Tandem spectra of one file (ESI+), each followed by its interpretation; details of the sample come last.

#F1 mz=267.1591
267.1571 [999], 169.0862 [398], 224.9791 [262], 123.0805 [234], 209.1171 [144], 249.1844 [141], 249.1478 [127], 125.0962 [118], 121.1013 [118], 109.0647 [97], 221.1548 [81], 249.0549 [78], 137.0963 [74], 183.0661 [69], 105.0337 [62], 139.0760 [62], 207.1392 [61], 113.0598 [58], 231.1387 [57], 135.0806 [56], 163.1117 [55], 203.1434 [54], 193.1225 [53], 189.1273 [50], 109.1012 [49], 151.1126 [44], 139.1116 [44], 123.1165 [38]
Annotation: Neutral losses: H2O to 249.1478, CH2O2 to 221.1548, C2H4O2 to 207.1392, C6H10O4 to 121.1013. By mass alone: 163.1117 C11H15O+, 139.1116 C9H15O+, 139.0760 C8H11O2+, 137.0963 C9H13O+, 135.0806 C9H11O+, 125.0962 C8H13O+, 123.1165 C9H15+, 123.0805 C8H11O+, 121.1013 C9H13+, 113.0598 C6H9O2+, 109.1012 C8H13+, 109.0647 C7H9O+. Observed at 331 s.

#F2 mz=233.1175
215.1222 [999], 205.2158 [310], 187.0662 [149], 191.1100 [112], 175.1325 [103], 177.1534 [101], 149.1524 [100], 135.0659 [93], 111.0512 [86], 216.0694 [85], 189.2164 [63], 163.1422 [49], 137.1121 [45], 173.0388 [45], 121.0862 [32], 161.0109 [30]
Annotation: The ion is C14H17O3+. This scan alone may not settle the call. Much of the strong signal is not assigned to this ion. Observed at 407 s.

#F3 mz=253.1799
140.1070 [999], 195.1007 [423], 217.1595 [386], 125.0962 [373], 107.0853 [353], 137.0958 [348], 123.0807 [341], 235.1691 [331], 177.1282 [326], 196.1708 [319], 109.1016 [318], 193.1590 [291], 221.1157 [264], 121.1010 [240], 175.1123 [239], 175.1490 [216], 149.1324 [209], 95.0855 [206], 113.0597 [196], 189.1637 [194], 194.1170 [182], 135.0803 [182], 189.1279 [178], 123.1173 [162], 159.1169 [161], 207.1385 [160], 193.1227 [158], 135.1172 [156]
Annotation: Neutral losses: H2O to 235.1691, 2 H2O to 217.1595, C2H4O2 to 193.1590, CH2O2 + H2O to 189.1637. By mass alone: 149.1324 C11H17+, 135.1172 C10H15+, 135.0803 C9H11O+, 125.0962 C8H13O+, 123.1173 C9H15+, 123.0807 C8H11O+, 121.1010 C9H13+, 113.0597 C6H9O2+, 109.1016 C8H13+, 107.0853 C8H11+, 95.0855 C7H11+. Observed at 346 s.

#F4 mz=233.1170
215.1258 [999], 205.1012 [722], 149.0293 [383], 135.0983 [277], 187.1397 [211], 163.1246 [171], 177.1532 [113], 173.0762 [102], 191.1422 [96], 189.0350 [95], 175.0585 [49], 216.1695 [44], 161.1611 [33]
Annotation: The ion is C14H17O3+. This scan alone may not settle the call. Much of the strong signal is not assigned to this ion. Observed at 476 s.

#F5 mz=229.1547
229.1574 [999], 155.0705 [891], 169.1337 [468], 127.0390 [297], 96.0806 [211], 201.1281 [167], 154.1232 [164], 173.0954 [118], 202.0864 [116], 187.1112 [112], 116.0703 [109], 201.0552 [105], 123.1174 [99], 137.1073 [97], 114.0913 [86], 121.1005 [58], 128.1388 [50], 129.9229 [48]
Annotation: The ion is C11H21N2O3+. This scan alone may not settle the call. Confidence 0.91. Observed at 305 s.
Annotated peaks: 96.0806: C6H10N+; 114.0913: C6H12NO+; 116.0703: C5H10NO2+; 121.1005: C9H13+; 123.1174: C9H15+; 127.0390: C6H7O3+; 137.1073: C8H13N2+; 154.1232: C9H16NO+; 155.0705: C8H11O3+; 169.1337: C9H17N2O+; 229.1574: C11H21N2O3+ precursor

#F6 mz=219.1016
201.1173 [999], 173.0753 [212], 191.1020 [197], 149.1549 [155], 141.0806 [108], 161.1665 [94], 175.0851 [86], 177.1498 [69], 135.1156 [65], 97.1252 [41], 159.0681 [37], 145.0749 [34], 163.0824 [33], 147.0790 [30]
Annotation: The ion is C13H15O3+. This scan alone may not settle the call. Much of the strong signal is not assigned to this ion. Observed at 379 s.

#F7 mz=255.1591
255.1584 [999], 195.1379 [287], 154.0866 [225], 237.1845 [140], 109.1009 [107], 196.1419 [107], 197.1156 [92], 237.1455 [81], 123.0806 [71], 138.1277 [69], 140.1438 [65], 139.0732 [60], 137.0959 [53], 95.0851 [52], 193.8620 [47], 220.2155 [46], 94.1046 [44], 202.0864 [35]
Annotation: Tentative composition C14H23O4+. This scan alone may not settle the call. Observed at 340 s.

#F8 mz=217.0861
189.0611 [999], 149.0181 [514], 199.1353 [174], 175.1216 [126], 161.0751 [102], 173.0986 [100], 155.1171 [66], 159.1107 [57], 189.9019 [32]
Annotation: Tentative composition C13H13O3+. This scan alone may not settle the call. Much of the strong signal is not assigned to this ion. Observed at 357 s.

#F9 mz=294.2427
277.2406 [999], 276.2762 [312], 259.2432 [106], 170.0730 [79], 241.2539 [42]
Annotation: The ion is C18H32NO2+. This scan alone may not settle the call. Confidence 0.97. Observed at 418 s.
Annotated peaks: 277.2406: C18H31NO+•

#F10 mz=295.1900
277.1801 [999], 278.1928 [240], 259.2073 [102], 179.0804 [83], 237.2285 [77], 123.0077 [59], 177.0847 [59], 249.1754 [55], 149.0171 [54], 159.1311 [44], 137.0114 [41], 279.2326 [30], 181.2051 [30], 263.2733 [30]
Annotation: Tentative composition C17H27O4+. Confidence 0.88. Observed at 375 s.
Annotated peaks: 277.1801: C17H25O3+

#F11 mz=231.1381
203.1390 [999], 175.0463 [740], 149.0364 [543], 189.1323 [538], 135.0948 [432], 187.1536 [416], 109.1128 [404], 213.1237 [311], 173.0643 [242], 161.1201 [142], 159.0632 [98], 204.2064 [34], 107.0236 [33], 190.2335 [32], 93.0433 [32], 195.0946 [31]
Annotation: The ion is C15H19O2+. This scan alone may not settle the call. Much of the strong signal is not assigned to this ion. Observed at 410 s.

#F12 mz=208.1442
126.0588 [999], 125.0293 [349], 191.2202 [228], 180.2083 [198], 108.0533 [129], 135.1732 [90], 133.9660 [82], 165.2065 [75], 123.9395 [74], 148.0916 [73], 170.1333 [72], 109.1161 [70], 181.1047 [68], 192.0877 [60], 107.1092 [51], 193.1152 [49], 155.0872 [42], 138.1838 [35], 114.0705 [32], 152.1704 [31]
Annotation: Tentative composition C11H18N3O+. This scan alone may not settle the call. Much of the strong signal is not assigned to this ion. Observed at 458 s.

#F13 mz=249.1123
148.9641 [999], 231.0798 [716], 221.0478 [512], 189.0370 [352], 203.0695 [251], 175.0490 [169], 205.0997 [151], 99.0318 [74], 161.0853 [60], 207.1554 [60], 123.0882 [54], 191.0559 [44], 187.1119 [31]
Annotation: The ion is C14H17O4+. This scan alone may not settle the call. Much of the strong signal is not assigned to this ion. Observed at 337 s.

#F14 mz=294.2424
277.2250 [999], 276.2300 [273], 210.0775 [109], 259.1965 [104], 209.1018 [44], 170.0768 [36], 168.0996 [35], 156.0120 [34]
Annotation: Tentative composition C18H32NO2+. Another ion of the same compound would help confirm this. Much of the strong signal is not assigned to this ion. Observed at 484 s.

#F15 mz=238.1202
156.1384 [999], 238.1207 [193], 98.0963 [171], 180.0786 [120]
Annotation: Ranked ion formulas (unconfirmed): C9H21NO4P+ (score 0.67, explains 84%). If C9H21NO4P+: fragment formulas: 180.0786 C6H15NO3P+, 156.1384 C9H18NO+, 98.0963 C6H12N+. Observed at 329 s.

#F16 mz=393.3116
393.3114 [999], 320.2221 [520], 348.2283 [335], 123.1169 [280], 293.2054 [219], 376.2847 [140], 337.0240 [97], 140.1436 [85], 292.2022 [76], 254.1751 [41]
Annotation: Tentative composition C23H41N2O3+. This scan alone may not settle the call. Confidence 0.79. Observed at 364 s.
Annotated peaks: 123.1169: C9H15+; 140.1436: C9H18N+; 254.1751: C14H24NO3+; 320.2221: C19H30NO3+; 376.2847: C23H38NO3+; 393.3114: C23H41N2O3+ precursor

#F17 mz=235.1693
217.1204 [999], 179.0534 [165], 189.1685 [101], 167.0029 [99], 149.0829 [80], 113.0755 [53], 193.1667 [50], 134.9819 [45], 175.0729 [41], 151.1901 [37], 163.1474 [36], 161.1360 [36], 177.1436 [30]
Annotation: The ion is C15H23O2+. This scan alone may not settle the call. Much of the strong signal is not assigned to this ion. Observed at 478 s.

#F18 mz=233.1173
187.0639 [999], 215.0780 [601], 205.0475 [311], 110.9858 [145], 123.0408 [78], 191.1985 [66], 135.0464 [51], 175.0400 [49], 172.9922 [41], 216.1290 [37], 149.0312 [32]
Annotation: The ion is C14H17O3+. This scan alone may not settle the call. Much of the strong signal is not assigned to this ion. Observed at 329 s.

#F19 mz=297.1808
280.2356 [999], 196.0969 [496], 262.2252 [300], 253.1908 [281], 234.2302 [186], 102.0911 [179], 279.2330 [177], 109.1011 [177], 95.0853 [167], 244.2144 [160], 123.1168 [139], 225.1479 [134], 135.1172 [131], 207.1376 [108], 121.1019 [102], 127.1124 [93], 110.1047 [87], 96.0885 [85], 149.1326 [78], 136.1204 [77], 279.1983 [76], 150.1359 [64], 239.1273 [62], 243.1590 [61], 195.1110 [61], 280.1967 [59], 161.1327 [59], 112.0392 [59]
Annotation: The ion is C15H25N2O4+. This scan alone may not settle the call. Confidence 0.95. Observed at 397 s.
Annotated peaks: 95.0853: C7H11+; 102.0911: C5H12NO+; 109.1011: C8H13+; 112.0392: C5H6NO2+; 121.1019: C9H13+; 123.1168: C9H15+; 127.1124: C8H15O+; 135.1172: C10H15+; 149.1326: C11H17+; 161.1327: C12H17+; 196.0969: C10H14NO3+; 207.1376: C13H19O2+; 225.1479: C13H21O3+; 239.1273: C13H19O4+; 243.1590: C13H23O4+; 253.1908: C14H25N2O2+

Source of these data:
Source: Homo sapiens
Acquired on: LTQ Orbitrap Velos
Study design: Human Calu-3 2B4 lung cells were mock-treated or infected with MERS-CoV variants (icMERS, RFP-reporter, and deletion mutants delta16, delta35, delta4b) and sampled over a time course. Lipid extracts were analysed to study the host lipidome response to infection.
Sample: time: 18 hours; treatment: icMERS-CoV infection; material: Calu-3 2B4 cells; method: lipidomics, positive mode
Dataset: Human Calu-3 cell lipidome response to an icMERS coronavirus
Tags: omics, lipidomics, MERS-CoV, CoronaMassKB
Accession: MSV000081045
